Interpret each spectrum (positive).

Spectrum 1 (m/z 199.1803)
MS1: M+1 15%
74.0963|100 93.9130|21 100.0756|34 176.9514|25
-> C11H23N2O+; most likely C11H22N2O as [M+H]+. No structure assigned. RT 1.1 min. CE 50.
Annotated peaks: 100.0756 = C5H10NO+; 74.0963 = C4H12N+
Chance of each structure for C11H22N2O [M+H]+: 3-cyclohexyl-1,1-diethylurea, CCN(CC)C(=O)NC1CCCCC1 (0.37); something else (0.63)

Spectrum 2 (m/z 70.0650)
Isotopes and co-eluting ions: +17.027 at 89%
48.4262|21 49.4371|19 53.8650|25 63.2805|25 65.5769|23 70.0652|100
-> Composition C4H8N+; not identified further. May be an in-source fragment. Much of the strong signal is not assigned to this ion. RT 1.1 min. CE 50.

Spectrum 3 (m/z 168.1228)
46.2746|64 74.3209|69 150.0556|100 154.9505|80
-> Tentative composition C6H18NO4+. This scan alone may not settle the call. Much of the strong signal is not assigned to this ion. The spectrum may be mixed. RT 1.1 min. CE 50.

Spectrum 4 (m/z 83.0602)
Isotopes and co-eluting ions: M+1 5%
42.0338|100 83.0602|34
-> Composition C4H7N2+; not identified further. This scan alone may not settle the call. RT 1.1 min. CE 50.
Annotated peaks: 83.0602 = precursor; 42.0338 = C2H4N+

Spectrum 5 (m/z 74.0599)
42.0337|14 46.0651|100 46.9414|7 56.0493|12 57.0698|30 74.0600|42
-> C3H8NO+; most likely C3H7NO as [M+H]+. No structure assigned. The spectrum may be mixed. RT 1.1 min. CE 50.
Annotated peaks: 74.0600 = precursor; 56.0493 = C3H6N+; 46.0651 = C2H8N+; 42.0337 = C2H4N+
Chance of each structure for C3H7NO [M+H]+: Dimethylformamide, CN(C)C=O (0.49); N-Methylacetamide, CNC(C)=O (0.11); something else (0.40)

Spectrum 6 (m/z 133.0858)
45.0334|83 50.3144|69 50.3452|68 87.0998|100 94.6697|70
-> Composition C6H13O3+; not identified further. May be an in-source fragment. Much of the strong signal is not assigned to this ion. RT 1.1 min. CE 50.

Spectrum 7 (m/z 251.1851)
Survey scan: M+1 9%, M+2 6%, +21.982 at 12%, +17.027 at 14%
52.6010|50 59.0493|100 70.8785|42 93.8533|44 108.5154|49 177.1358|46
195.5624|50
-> Tentative composition C12H27O5+. Much of the strong signal is not assigned to this ion. RT 1.1 min. CE 50.

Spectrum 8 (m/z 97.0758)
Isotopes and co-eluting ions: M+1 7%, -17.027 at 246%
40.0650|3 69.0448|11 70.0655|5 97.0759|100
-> C5H9N2+; most likely C5H8N2 as [M+H]+. No structure assigned. RT 1.1 min. CE 50.
Annotated peaks: 97.0759 = precursor; 70.0655 = C4H8N+; 69.0448 = C3H5N2+
Chance of each structure for C5H8N2 [M+H]+: 1-(2H-azirin-3-yl)azetidine, C1CN(C2=NC2)C1 (0.07); 2-(ethylamino)prop-2-enenitrile, C=C(C#N)NCC (0.04); 1,2-diazabicyclo[2.2.1]hept-2-ene, C1=NN2CCC1C2 (0.03); something else (0.86)

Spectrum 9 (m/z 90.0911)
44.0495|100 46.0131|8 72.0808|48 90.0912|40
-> C4H12NO+; most likely C4H11NO as [M+H]+. No structure assigned. The spectrum may be mixed. RT 1.1 min. CE 50.
Annotated peaks: 90.0912 = precursor; 72.0808 = C4H10N+; 44.0495 = C2H6N+
Chance of each structure for C4H11NO [M+H]+: Dimethylethanolamine, CN(C)CCO (0.43); 2-(ethylamino)ethanol, CCNCCO (0.06); something else (0.51)

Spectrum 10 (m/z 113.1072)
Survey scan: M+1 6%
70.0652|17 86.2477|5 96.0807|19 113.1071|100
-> Composition C6H13N2+; not identified further. RT 1.1 min. CE 50.
Annotated peaks: 113.1071 = precursor; 96.0807 = C6H10N+; 70.0652 = C4H8N+
Chance of each structure for C6H12N2 [M+H]+: 2,4,5-trimethyl-2,3-dihydro-1H-imidazole, CC1=C(C)NC(C)N1 (0.06); 5,6-dimethyl-1,2,3,6-tetrahydropyrazine, CC1=NCCNC1C (0.06); 1,2,3,6,7,8-hexahydro-1,4-diazocine, C1=NCCNCCC1 (0.06); 1-[(2R)-pyrrolidin-2-yl]ethanimine, CC(=N)C1CCCN1 (0.03); something else (0.79)

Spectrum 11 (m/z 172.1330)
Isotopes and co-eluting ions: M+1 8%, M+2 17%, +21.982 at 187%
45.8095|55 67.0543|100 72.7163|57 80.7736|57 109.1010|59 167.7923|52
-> Composition C9H18NO2+; not identified further. Much of the strong signal is not assigned to this ion. RT 1.1 min. CE 50.

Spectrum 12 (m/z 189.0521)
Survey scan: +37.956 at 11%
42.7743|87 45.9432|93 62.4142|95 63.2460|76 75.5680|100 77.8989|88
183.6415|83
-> Tentative composition C6H14KO4+. This ion alone may not settle the call. Much of the strong signal is not assigned to this ion. RT 1.1 min. CE 50.

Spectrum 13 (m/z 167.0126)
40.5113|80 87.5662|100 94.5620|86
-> Likely calcium adduct ion: CaC5H7N2O2+. This scan alone may not settle the call. The spectrum may be mixed. RT 1.1 min. CE 50.

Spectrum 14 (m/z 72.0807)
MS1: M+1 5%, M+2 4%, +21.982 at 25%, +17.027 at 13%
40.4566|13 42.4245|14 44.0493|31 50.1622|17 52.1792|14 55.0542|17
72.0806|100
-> C4H10N+; most likely C4H9N as [M+H]+. No structure assigned. RT 1.1 min. CE 50.

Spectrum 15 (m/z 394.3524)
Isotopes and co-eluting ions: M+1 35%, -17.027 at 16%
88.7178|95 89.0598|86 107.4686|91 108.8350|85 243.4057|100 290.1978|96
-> Composition C21H48NO5+; not identified further. This scan alone may not settle the call. Much of the strong signal is not assigned to this ion. RT 1.1 min. CE 50.

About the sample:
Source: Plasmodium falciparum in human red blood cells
Mass spectrometer: Thermo Orbitrap Exploris 240
Material: red blood cells
Time: 12 h
Dose: 41 µM
Strain: PfD7-GFP
Health: infected
Sample: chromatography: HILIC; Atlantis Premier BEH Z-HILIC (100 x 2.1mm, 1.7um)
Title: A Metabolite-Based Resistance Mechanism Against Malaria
